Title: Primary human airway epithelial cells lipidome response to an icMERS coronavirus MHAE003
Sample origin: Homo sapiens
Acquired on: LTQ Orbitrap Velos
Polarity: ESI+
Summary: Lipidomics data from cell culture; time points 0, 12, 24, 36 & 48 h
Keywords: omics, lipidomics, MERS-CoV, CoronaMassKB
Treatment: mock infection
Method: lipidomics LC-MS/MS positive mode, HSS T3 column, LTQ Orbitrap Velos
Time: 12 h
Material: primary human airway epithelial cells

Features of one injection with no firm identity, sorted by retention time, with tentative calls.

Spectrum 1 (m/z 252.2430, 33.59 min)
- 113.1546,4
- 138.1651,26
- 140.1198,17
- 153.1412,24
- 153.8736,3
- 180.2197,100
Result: Composition C15H30N3+; not identified further. This scan alone may not settle the call. Much of the strong signal is not assigned to this ion.

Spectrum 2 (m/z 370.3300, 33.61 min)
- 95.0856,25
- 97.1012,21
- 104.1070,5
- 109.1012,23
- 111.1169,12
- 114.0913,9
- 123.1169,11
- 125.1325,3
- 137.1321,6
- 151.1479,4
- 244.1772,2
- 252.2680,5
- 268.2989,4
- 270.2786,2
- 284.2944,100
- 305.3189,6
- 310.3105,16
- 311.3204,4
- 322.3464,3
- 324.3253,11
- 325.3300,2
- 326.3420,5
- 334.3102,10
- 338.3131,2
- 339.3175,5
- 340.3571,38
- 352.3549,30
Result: Ion C22H44NO3+, likely [M+H]+ of C22H43NO3; structure open. (p = 0.81).
Fragment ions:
334.3102 = C22H40NO+ (loss of 2 H2O)
326.3420 = C21H44NO+ (loss of CO2)
324.3253 = C21H42NO+ (loss of CH2O2)
310.3105 = C20H40NO+ (loss of C2H4O2)
284.2944 = C18H38NO+ (loss of C4H6O2)
252.2680 = C17H34N+
137.1321 = C10H17+
123.1169 = C9H15+
114.0913 = C6H12NO+
111.1169 = C8H15+
109.1012 = C8H13+
104.1070 = C5H14NO+
97.1012 = C7H13+
95.0856 = C7H11+

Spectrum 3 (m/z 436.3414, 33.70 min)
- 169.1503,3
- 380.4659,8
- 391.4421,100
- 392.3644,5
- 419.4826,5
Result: Tentative composition C26H46NO4+. Much of the strong signal is not assigned to this ion.

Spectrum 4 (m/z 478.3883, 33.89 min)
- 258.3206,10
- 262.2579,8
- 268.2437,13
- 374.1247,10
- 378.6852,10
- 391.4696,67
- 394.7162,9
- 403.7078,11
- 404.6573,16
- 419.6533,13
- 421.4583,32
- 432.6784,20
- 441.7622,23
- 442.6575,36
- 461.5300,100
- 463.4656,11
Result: Tentative composition C29H52NO4+. This scan alone may not settle the call. Much of the strong signal is not assigned to this ion.

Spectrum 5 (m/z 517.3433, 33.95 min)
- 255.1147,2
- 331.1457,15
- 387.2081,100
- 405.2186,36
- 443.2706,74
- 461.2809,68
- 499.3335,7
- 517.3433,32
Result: Mass differences fit C4H8 to 461.2809. Tentative formulas, best first: C31H50O4P+ (93% of fragment height); C33H45N2O3+ (92% of fragment height). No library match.

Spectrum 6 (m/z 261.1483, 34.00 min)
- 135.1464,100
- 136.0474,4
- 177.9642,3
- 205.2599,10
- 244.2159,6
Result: Composition C16H21O3+; not identified further. This scan alone may not settle the call. Much of the strong signal is not assigned to this ion.

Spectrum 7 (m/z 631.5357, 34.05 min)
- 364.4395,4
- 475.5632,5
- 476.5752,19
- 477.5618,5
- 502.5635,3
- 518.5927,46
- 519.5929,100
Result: Reads as inorganic or metal-containing ion. This scan alone may not settle the call. (p = 0.78)

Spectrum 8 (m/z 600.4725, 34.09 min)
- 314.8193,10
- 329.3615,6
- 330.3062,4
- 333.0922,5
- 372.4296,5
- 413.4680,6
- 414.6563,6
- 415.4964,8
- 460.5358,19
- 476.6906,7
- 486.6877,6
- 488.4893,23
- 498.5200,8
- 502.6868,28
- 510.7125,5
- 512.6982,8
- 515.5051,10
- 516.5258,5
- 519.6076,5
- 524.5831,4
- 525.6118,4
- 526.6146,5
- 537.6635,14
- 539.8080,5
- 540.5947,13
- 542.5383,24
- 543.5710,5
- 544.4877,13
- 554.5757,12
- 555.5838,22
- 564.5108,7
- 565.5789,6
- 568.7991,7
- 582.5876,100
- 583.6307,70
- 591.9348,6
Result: Tentative composition C34H67NO5P+. This scan alone may not settle the call. Much of the strong signal is not assigned to this ion.

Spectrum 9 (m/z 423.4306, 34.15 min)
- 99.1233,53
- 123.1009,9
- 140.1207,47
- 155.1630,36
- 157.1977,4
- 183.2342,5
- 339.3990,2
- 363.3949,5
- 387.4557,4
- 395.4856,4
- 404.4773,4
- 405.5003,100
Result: Tentative composition C27H55N2O+. This scan alone may not settle the call. Much of the strong signal is not assigned to this ion.

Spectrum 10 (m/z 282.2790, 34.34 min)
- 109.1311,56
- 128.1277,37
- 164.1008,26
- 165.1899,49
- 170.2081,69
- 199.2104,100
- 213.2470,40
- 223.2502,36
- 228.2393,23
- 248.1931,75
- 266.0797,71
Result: Tentative composition C18H36NO+. Much of the strong signal is not assigned to this ion.

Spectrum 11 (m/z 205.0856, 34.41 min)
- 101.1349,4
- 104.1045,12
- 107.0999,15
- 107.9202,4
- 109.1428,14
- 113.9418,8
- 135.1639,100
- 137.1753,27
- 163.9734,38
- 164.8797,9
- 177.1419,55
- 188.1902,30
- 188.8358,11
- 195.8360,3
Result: Tentative composition C12H13O3+. This scan alone may not settle the call. Much of the strong signal is not assigned to this ion.

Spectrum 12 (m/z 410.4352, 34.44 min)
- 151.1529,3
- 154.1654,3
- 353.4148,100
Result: Tentative composition C27H56NO+. (p = 0.79).
Fragment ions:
353.4148 = C25H53+ (loss of C2H3NO)

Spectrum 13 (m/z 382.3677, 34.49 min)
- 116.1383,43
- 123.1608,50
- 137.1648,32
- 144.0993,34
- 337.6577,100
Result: Tentative composition C24H48NO2+. Much of the strong signal is not assigned to this ion.

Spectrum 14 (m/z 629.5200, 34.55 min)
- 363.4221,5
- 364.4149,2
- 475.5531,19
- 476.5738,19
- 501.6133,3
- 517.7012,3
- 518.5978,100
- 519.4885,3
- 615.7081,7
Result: Reads as inorganic or metal-containing ion. This scan alone may not settle the call. (p = 0.78)

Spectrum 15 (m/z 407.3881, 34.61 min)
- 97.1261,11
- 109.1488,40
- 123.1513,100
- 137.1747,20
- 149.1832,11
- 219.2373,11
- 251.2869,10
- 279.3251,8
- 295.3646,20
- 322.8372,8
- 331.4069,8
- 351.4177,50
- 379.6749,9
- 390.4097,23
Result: Composition C27H51O2+; not identified further. This scan alone may not settle the call. Much of the strong signal is not assigned to this ion.

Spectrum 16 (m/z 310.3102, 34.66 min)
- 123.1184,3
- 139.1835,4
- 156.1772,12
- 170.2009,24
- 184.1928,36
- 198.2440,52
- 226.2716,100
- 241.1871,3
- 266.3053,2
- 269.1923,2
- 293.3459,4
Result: Tentative composition C20H40NO+. This scan alone may not settle the call. Much of the strong signal is not assigned to this ion.
